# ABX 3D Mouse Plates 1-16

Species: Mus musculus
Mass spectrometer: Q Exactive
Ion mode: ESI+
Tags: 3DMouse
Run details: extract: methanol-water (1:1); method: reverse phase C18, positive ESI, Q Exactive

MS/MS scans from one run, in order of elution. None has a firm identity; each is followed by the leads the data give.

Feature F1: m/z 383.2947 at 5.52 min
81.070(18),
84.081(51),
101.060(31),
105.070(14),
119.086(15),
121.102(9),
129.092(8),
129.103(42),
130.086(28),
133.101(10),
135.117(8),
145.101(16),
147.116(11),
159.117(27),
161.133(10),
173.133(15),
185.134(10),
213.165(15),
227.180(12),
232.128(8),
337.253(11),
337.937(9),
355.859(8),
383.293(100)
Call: Mass differences fit C2H6O to 337.253. Small ions: 173.133 C13H17+, 161.133 C12H17+, 159.117 C12H15+, 145.101 C11H13+, 135.117 C10H15+, 133.101 C10H13+, 130.086 C6H12NO2+, 121.102 C9H13+, 119.086 C9H11+, 105.070 C8H9+, 101.060 C5H9O2+, 84.081 C5H10N+, 81.070 C6H9+. Commonly read as 84.081 (lysine or pipecolate immonium), though other structures fit.

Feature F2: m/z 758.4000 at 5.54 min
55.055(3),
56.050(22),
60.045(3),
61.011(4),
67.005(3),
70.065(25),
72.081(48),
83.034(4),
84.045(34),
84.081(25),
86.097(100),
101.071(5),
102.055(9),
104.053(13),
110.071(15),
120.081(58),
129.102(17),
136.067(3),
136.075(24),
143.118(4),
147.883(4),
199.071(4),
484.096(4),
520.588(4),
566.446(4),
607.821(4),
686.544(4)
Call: Small ions: 120.081 C8H10N+, 110.071 C5H8N3+, 102.055 C4H8NO2+, 86.097 C5H12N+, 84.081 C5H10N+, 84.045 C4H6NO+, 72.081 C4H10N+, 70.065 C4H8N+, 56.050 C3H6N+. Commonly read as 120.081 (phenylalanine immonium), 110.071 (histidine immonium), 86.097 (leucine or isoleucine immonium), though other structures fit. Tentative formulas, best first: C44H60N3O4S2+ (90% of fragment height).

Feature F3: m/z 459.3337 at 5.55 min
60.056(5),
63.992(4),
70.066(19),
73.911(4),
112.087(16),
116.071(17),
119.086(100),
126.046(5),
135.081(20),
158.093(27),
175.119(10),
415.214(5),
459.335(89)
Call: C26H43N4O3+; most likely C26H42N4O3 as [M+H]+. No structure assigned.
Annotated peaks: 70.066 = C4H8N+ | 112.087 = C5H10N3+ | 116.071 = C5H10NO2+ | 119.086 = C9H11+ | 135.081 = C9H11O+ | 158.093 = C6H12N3O2+ | 175.119 = C6H15N4O2+ | 459.335 = precursor
